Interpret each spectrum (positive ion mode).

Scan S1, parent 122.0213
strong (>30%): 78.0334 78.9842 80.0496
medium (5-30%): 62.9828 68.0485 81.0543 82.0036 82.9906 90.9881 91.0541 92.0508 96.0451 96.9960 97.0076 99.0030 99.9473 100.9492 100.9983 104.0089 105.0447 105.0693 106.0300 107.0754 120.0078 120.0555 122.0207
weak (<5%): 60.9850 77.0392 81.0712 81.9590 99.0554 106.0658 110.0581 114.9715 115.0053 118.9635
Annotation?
By mass alone: 78.0334 C5H4N+. Elutes at 11.9 min.

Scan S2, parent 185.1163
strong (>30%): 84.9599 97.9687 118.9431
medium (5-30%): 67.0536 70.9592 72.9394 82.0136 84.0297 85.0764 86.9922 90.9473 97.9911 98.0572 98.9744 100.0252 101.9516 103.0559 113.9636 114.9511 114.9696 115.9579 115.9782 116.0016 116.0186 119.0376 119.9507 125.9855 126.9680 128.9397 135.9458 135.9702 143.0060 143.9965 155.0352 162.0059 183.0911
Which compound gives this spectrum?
By mass alone: 67.0536 C5H7+. Elutes at 12.1 min.

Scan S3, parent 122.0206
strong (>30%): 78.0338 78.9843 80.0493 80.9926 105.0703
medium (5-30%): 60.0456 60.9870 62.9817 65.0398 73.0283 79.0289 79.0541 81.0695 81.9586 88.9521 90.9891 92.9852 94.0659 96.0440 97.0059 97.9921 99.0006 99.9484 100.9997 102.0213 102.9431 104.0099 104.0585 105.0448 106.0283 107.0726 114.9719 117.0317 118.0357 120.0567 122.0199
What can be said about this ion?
By mass alone: 73.0283 C3H5O2+. Elutes at 12.1 min.

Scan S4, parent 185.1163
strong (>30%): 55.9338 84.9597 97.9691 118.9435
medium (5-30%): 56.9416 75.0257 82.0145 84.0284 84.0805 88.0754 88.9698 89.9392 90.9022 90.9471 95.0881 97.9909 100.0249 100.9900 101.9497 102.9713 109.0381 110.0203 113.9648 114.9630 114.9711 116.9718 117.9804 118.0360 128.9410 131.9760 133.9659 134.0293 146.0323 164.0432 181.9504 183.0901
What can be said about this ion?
No annotation. Elutes at 12.2 min.

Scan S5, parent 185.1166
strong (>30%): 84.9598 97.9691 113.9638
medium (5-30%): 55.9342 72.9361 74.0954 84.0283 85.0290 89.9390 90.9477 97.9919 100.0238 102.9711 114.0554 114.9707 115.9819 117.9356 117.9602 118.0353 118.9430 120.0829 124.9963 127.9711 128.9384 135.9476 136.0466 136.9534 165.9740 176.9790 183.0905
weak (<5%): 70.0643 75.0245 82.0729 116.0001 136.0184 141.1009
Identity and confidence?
By mass alone: 114.0554 C5H8NO2+, 85.0290 C4H5O2+. Elutes at 12.2 min.

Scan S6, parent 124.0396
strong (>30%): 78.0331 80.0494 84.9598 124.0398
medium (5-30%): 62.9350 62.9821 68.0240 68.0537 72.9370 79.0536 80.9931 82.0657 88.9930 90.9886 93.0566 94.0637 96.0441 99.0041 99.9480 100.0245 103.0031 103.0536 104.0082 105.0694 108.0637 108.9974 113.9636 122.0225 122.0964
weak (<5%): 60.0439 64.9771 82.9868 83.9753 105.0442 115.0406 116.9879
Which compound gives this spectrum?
Likely formula C6H5NO2 ([M+H]+, ion C6H6NO2+). Elutes at 12.2 min.

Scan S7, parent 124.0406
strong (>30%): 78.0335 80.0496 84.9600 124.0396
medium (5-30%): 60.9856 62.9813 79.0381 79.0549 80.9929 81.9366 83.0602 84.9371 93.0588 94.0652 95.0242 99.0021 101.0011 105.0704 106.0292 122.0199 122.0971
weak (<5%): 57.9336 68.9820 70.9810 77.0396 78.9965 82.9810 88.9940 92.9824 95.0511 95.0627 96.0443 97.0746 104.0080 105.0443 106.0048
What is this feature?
Likely formula C6H5NO2 ([M+H]+, ion C6H6NO2+). Elutes at 12.3 min.

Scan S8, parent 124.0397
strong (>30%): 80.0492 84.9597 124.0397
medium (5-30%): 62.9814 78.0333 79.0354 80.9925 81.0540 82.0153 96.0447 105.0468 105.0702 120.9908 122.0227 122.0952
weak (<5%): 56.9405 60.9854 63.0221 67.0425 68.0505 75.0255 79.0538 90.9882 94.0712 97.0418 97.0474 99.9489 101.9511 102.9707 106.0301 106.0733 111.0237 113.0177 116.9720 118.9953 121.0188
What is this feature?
Likely formula C6H5NO2 ([M+H]+, ion C6H6NO2+). Elutes at 12.5 min.

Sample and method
Instrument: maXis
Run type: blank
Title: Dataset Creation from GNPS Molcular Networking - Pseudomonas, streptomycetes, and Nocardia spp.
